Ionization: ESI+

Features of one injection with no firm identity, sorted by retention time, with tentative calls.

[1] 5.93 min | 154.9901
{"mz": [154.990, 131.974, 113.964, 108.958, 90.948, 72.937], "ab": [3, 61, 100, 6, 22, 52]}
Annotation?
Likely inorganic or metal-containing ion. Estimated probability 0.80.

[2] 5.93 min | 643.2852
{"mz": [643.286, 481.234, 463.222, 401.266, 283.019, 265.008, 203.053, 176.992, 119.085, 95.086, 93.070, 91.054, 81.070, 79.054], "ab": [53, 13, 69, 16, 100, 41, 22, 31, 12, 11, 12, 12, 13, 12], "annotation": ["C29H49NaO12P+ precursor", "", "C23H37NaO6P+", "", "C6H13NaO9P+", "C6H11NaO8P+", "C6H12NaO6+", "C3H7NaO5P+", "C9H11+", "C7H11+", "C7H9+", "C7H7+", "C6H9+", "C6H7+"]}
What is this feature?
A weak lead: LPI 20:4, C29H49O12P, [M+Na]+. Estimated probability 0.50.

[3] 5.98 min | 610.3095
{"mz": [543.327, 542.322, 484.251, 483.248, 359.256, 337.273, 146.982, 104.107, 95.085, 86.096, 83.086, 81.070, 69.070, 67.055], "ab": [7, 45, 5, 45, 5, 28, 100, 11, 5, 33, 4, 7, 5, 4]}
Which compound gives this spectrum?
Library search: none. Formula: undetermined. Low-mass fragments fit 104.107 C5H14NO+, 95.085 C7H11+, 86.096 C5H12N+, 81.070 C6H9+.

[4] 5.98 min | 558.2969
{"mz": [558.291, 500.228, 499.221, 337.275, 311.831, 274.281, 185.076, 184.073, 162.956, 125.000, 104.107, 89.060, 86.097, 71.073], "ab": [26, 7, 71, 7, 4, 4, 5, 38, 100, 5, 60, 6, 100, 4], "annotation": ["C26H50KNO7P+ precursor", "", "C23H41KO7P+", "C21H37O3+", "", "", "", "", "C2H5KO4P+", "", "C5H14NO+", "", "C5H12N+", ""]}
What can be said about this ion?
Likely the lipid LPC 18:2 (C26H50NO7P, [M+K]+). Estimated probability 0.81.

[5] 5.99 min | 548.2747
{"mz": [548.274, 505.233, 407.254, 385.273, 187.082, 186.078, 185.077, 184.073, 164.008, 125.000, 120.966, 104.107, 86.097, 67.055], "ab": [8, 20, 14, 8, 16, 61, 51, 100, 24, 8, 35, 11, 19, 8], "annotation": ["C27H44NNaO7P+ precursor", "C25H39NaO7P+", "", "C25H37O3+", "", "", "", "", "C2H8NNaO4P+", "", "", "C5H14NO+", "C5H12N+", "C5H7+"]}
Best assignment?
Tentative composition C27H44NNaO7P+. Estimated probability 0.64.

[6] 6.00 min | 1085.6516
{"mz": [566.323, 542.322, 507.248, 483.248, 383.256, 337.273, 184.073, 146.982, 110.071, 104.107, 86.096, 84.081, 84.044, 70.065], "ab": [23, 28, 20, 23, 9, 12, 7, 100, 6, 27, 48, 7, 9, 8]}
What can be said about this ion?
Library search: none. Formula: undetermined. Low-mass fragments fit 110.071 C5H8N3+, 104.107 C5H14NO+, 86.096 C5H12N+, 84.081 C5H10N+, 84.044 C4H6NO+, 70.065 C4H8N+.

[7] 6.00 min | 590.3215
{"mz": [590.322, 532.251, 531.248, 407.256, 385.274, 146.982, 105.070, 95.085, 93.070, 91.054, 86.096, 81.070, 79.054, 67.055], "ab": [8, 5, 38, 24, 11, 100, 5, 5, 9, 9, 44, 6, 8, 8], "annotation": ["C30H50NNaO7P+ precursor", "", "C27H41NaO7P+", "", "C25H37O3+", "C2H5NaO4P+", "C8H9+", "C7H11+", "C7H9+", "C7H7+", "C5H12N+", "C6H9+", "C6H7+", "C5H7+"]}
Annotation?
A weak lead: LPC 22:6, C30H50NO7P, [M+Na]+. Estimated probability 0.60.

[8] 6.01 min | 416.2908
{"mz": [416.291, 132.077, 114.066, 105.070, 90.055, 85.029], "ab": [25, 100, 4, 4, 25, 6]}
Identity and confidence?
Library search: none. Ranked ion formulas (unconfirmed): C24H38N3O3+, score 0.79. The first would be C24H37N3O3 as [M+H]+. Under C24H38N3O3+: assigned ions: 132.077 C4H10N3O2+, 105.070 C8H9+, 90.055 C3H8NO2+, 85.029 C4H5O2+.

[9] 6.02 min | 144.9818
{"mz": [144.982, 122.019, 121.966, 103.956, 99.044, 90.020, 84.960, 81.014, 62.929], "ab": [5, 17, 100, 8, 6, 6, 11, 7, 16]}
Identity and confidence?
Likely inorganic or metal-containing ion. Estimated probability 0.80.

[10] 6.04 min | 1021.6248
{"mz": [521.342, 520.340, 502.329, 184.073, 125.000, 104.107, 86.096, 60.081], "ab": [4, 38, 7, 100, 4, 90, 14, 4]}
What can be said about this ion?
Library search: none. Formula: undetermined. Low-mass fragments fit 104.107 C5H14NO+, 86.096 C5H12N+.

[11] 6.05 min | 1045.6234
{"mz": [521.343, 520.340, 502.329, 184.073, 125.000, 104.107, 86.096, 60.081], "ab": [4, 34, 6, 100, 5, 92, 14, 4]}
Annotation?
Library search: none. Formula: undetermined. Low-mass fragments fit 104.107 C5H14NO+, 86.096 C5H12N+.

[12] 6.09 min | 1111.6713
{"mz": [568.340, 544.340, 184.073, 125.000, 105.110, 104.107, 86.096, 60.081], "ab": [8, 10, 77, 5, 4, 100, 19, 5], "annotation": ["", "", "C5H15NO4P+", "C2H6O4P+", "", "C5H14NO+", "C5H12N+", "C3H10N+"]}
What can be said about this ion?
A weak lead: LPC 21:5, C29H50NO7P, [2M+H]+. This ion alone may not settle the call. Estimated probability 0.54.

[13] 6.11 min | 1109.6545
{"mz": [590.322, 566.322, 542.322, 531.247, 507.248, 483.249, 146.982, 104.107, 86.097], "ab": [5, 8, 7, 6, 10, 7, 11, 100, 15], "annotation": ["", "", "", "", "", "", "C2H5NaO4P+", "C5H14NO+", "C5H12N+"]}
Best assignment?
Tentative composition C56H100N2NaO14P2+. Estimated probability 0.64.

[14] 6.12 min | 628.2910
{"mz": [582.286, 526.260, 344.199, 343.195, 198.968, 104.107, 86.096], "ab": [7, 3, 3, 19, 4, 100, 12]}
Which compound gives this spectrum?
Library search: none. Formula: undetermined. Low-mass fragments fit 104.107 C5H14NO+, 86.096 C5H12N+.

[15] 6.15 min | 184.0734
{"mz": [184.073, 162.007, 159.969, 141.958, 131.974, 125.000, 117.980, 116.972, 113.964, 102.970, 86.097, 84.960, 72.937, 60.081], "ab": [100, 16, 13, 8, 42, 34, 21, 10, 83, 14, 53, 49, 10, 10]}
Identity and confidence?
Ion formula C5H15NO4P+; adduct and structure open. Much of the strong signal is not assigned to this ion.

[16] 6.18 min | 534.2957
{"mz": [534.292, 485.302, 475.282, 475.222, 429.864, 313.273, 309.780, 162.956, 146.982, 140.068, 104.107, 86.096], "ab": [30, 6, 18, 65, 3, 14, 4, 100, 3, 6, 70, 81], "annotation": ["C24H50KNO7P+ precursor", "", "", "C21H41KO7P+", "", "C19H37O3+", "", "C2H5KO4P+", "", "", "C5H14NO+", "C5H12N+"]}
Which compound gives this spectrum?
A weak lead: LPC 16:0, C24H50NO7P, [M+K]+. Estimated probability 0.64.

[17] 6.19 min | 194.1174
{"mz": [194.118, 136.047, 135.044, 107.049, 89.060, 58.066], "ab": [100, 2, 54, 2, 2, 16], "annotation": ["C11H16NO2+ precursor", "", "C8H7O2+", "C7H7O+", "", "C3H8N+"]}
Identity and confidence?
[M]+ of C11H16NO2; best candidate, uncertain: (4-carboxyphenyl)methyl-trimethylazanium, C[N+](C)(C)Cc1ccc(C(=O)O)cc1. Estimated probability 0.58.
Candidates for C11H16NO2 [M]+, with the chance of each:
(4-carboxyphenyl)methyl-trimethylazanium, C[N+](C)(C)Cc1ccc(C(=O)O)cc1, p=0.58
(3-carboxyphenyl)methyl-trimethylazanium, C[N+](C)(C)Cc1cccc(C(=O)O)c1, p=0.06
something else, p=0.36

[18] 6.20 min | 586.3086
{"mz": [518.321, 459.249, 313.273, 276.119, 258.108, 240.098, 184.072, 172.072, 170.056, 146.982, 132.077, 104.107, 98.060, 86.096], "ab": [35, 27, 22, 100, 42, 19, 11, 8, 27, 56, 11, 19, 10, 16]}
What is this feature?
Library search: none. Formula: undetermined. Low-mass fragments fit 172.072 C6H10N3O3+, 170.056 C6H8N3O3+, 104.107 C5H14NO+, 98.060 C5H8NO+, 86.096 C5H12N+.

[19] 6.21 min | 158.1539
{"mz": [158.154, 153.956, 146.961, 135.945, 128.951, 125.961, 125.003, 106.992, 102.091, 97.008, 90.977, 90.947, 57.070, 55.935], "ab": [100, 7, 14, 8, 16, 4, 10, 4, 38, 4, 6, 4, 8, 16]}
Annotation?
Likely formula C9H19NO ([M+H]+, ion C9H20NO+).

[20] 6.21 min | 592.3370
{"mz": [592.337, 534.267, 533.264, 146.982, 105.110, 104.107, 86.096], "ab": [4, 4, 26, 18, 3, 100, 18], "annotation": ["C30H52NNaO7P+ precursor", "", "C27H43NaO7P+", "C2H5NaO4P+", "", "C5H14NO+", "C5H12N+"]}
Best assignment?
A weak lead: LPC 22:5, C30H52NO7P, [M+Na]+. Estimated probability 0.57.

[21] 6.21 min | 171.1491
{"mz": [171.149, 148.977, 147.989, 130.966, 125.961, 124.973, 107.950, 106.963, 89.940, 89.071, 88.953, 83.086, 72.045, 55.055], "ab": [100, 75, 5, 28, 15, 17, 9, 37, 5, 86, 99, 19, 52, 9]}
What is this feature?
Likely formula C9H18N2O ([M+H]+, ion C9H19N2O+). Much of the strong signal is not assigned to this ion.

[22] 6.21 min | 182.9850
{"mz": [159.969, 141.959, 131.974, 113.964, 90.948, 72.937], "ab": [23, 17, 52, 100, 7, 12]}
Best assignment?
Likely inorganic or metal-containing ion. Estimated probability 0.80.

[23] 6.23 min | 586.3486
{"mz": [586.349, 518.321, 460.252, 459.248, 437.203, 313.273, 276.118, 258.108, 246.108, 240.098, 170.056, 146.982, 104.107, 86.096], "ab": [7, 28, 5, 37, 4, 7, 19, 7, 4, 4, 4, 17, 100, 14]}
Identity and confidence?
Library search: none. Ranked ion formulas (unconfirmed): C32H48N3O7+, score 0.48. Low-mass fragments fit 104.107 C5H14NO+, 86.096 C5H12N+.

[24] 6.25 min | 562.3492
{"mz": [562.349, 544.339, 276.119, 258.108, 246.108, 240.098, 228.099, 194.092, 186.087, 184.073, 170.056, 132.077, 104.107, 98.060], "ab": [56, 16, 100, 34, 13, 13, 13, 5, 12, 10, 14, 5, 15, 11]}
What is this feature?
Tentative composition C28H53NO8P+. This scan alone may not settle the call.

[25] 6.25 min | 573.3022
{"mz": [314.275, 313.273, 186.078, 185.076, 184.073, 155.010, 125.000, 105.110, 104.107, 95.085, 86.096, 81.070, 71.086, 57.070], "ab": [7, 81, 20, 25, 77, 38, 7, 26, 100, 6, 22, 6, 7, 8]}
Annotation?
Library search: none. Formula: undetermined. Low-mass fragments fit 104.107 C5H14NO+, 95.085 C7H11+, 86.096 C5H12N+, 81.070 C6H9+, 71.086 C5H11+, 57.070 C4H9+.

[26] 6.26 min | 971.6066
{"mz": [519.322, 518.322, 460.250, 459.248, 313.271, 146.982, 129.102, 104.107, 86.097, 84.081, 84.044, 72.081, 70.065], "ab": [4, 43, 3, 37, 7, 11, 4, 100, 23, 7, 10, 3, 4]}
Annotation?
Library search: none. Formula: undetermined. Low-mass fragments fit 104.107 C5H14NO+, 86.097 C5H12N+, 84.081 C5H10N+, 84.044 C4H6NO+.

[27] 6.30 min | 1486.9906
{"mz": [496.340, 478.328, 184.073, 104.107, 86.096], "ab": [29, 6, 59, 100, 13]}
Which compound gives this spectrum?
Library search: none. Formula: undetermined. Low-mass fragments fit 104.107 C5H14NO+, 86.096 C5H12N+.

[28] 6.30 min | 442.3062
{"mz": [442.306, 132.077, 114.066, 90.055], "ab": [22, 100, 4, 27], "annotation": ["C26H40N3O3+ precursor", "C4H10N3O2+", "", "C3H8NO2+"]}
Which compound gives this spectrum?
Tentative composition C26H40N3O3+. Likely class: Carboxylic acids and derivatives. Estimated probability 0.66.

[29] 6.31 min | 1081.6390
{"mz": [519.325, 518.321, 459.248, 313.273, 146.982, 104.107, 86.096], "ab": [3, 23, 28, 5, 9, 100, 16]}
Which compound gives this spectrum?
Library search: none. Formula: undetermined. Low-mass fragments fit 104.107 C5H14NO+, 86.096 C5H12N+.
